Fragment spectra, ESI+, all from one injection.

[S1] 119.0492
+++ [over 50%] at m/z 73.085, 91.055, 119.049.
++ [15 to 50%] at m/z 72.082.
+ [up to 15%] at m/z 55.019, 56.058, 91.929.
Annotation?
Neutral losses: CO to 91.055. Composition C8H7O+; not identified further. A better scan would help confirm this. It comes off at 2.4 min.

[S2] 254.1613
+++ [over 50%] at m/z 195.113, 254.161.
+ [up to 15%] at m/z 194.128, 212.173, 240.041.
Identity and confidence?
Best ion formula, uncertain: C11H20N5O2+. A better scan would help confirm this. It comes off at 3.4 min.
Possible structures for C11H19N5O2 [M+H]+ (probability): Verpacamide A, NC(N)=NCCCC1NC(=O)C2CCCN2C1=O 0.37; not listed 0.63

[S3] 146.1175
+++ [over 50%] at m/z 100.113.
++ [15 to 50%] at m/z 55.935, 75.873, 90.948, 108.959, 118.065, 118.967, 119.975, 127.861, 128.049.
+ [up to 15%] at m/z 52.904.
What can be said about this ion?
Neutral losses: CH2O2 to 100.113. Composition C7H16NO2+; not identified further. It comes off at 5.5 min.

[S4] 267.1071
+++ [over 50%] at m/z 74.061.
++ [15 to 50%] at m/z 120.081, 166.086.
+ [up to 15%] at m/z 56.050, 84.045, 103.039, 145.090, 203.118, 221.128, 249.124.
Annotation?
Small ions: 74.061 C3H8NO+. It comes off at 5.9 min.

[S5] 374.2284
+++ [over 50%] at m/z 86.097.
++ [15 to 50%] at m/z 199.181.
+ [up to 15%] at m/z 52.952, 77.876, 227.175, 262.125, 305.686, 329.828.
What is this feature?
[M+H]+ of C17H31N3O6; a weak lead is Ile-Ile-Glu, CCC(C)C(N)C(=O)NC(C(=O)NC(CCC(=O)O)C(=O)O)C(C)CC or something close to it. A better scan would help confirm this. It comes off at 6.9 min.
Possible structures for C17H31N3O6 [M+H]+ (probability): Ile-Ile-Glu, CCC(C)C(N)C(=O)NC(C(=O)NC(CCC(=O)O)C(=O)O)C(C)CC 0.15; Leu-Leu-Glu, CC(C)CC(N)C(=O)NC(CC(C)C)C(=O)NC(CCC(=O)O)C(=O)O 0.09; Ile-Leu-Glu, CCC(C)C(N)C(=O)NC(CC(C)C)C(=O)NC(CCC(=O)O)C(=O)O 0.06; Leu-Ile-Glu, CCC(C)C(NC(=O)C(N)CC(C)C)C(=O)NC(CCC(=O)O)C(=O)O 0.04; not listed 0.66

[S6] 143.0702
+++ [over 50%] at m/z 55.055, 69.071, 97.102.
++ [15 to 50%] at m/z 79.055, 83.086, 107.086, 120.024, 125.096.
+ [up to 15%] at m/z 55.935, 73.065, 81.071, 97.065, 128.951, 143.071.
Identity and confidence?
Neutral losses: CH2O2 to 97.065, CH2O2 + H2O to 79.055, C2H2O3 to 69.071. C7H11O3+; most likely C7H10O3 as [M+H]+. No structure assigned. It comes off at 7.8 min.

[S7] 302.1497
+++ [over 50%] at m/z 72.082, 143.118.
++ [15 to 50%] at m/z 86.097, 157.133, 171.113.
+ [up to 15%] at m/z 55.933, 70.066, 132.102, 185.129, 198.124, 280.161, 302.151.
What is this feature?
Best ion formula, uncertain: C16H20N3O3+. This spectrum alone may not be enough to confirm it. It comes off at 7.9 min.
Possible structures for C16H19N3O3 [M+H]+ (probability): prolyltryptophan, O=C(O)C(Cc1c[nH]c2ccccc12)NC(=O)C1CCCN1 0.38; not listed 0.62

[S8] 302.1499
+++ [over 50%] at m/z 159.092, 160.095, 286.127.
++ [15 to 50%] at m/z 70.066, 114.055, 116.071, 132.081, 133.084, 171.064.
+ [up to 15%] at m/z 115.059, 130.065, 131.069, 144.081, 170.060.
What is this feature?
Composition C16H20N3O3+; not identified further. Class: Carboxylic acids and derivatives. It comes off at 9.0 min.

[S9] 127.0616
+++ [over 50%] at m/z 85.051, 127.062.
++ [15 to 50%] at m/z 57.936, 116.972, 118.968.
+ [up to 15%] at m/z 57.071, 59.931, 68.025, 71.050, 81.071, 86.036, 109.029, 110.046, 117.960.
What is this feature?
Neutral losses: C2H2O to 85.051. Best ion formula, uncertain: C4H7N4O+. It comes off at 10.9 min.

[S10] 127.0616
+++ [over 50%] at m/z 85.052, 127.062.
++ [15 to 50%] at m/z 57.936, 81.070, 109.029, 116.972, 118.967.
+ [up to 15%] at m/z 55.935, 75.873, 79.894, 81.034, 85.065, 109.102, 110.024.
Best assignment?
Neutral losses: C2H2O to 85.052. Small ions: 85.065 C5H9O+, 81.070 C6H9+. It comes off at 13.9 min.

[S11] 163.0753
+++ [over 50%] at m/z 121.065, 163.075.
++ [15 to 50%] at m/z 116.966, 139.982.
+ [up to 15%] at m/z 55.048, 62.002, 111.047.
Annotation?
Neutral losses: C2H2O to 121.065. Best ion formula, uncertain: C10H11O2+. This spectrum alone may not be enough to confirm it. It comes off at 15.0 min.

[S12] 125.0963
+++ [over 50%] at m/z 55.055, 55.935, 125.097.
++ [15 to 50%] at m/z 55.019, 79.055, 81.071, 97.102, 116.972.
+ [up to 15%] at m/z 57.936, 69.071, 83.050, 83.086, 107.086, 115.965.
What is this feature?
Neutral losses: H2O to 107.086, CO to 97.102, C2H6O to 79.055. Composition C8H13O+; not identified further. It comes off at 15.3 min.

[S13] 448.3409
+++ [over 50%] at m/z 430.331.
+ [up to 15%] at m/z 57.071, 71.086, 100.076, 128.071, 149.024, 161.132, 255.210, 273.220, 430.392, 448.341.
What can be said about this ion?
Neutral losses: H2O to 430.331. Composition C27H46NO4+; not identified further. It comes off at 15.7 min.

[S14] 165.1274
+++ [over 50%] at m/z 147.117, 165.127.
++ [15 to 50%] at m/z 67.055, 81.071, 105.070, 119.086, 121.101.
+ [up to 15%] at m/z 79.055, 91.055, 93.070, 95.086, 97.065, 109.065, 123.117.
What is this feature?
Neutral losses: H2O to 147.117, C2H2O to 123.117, C2H6O to 119.086, C4H8 to 109.065. C11H17O+; most likely C11H16O as [M+H]+. No structure assigned. Class: Organooxygen compounds. It comes off at 17.5 min.
Possible structures for C11H16O [M+H]+ (probability): bicyclo[5.3.1]undec-7-en-2-one, O=C1CCCCC2=CCCC1C2 0.10; not listed 0.90

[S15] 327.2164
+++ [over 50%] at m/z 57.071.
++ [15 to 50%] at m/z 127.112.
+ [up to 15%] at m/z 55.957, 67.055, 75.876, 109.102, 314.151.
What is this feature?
Small ions: 127.112 C8H15O+, 109.102 C8H13+. It comes off at 17.7 min.

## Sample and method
Mass spectrometer: Q Exactive
Study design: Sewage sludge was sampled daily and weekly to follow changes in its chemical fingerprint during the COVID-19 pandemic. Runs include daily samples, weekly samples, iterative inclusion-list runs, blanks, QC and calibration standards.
Method: iterative inclusion list acquisition
Material: sewage sludge
Study: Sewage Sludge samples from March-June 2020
